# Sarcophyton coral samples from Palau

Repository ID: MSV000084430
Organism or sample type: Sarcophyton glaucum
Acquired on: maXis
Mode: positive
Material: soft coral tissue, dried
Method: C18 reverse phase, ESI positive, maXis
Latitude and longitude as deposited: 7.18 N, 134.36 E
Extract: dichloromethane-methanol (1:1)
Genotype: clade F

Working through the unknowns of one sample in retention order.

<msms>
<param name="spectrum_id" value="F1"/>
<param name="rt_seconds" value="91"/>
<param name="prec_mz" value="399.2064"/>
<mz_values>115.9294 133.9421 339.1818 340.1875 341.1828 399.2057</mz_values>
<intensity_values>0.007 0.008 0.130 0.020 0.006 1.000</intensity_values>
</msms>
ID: Tentative composition C26H27N2O2+. A better scan would help confirm this.

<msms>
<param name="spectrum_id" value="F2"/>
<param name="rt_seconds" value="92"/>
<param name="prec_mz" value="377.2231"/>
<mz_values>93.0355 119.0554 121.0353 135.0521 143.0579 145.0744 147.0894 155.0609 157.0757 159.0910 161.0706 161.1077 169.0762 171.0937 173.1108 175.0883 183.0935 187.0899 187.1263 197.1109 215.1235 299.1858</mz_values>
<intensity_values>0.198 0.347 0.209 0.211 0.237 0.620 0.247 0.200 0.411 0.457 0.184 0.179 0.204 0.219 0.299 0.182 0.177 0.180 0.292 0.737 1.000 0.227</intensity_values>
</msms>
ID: Fragments with one fitting formula: 161.1077 C10H13N2+, 157.0757 C10H9N2+, 155.0609 C10H7N2+. Formula: undetermined. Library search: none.

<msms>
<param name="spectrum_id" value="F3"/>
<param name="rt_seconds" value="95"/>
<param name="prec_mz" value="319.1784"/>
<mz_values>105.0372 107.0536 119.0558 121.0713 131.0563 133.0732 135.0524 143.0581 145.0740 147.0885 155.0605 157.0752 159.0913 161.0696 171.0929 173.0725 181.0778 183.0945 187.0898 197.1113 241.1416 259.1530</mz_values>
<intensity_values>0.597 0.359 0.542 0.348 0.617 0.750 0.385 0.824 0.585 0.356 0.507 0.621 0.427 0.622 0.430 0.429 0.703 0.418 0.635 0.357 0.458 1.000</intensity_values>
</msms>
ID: Formula: undetermined. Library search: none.
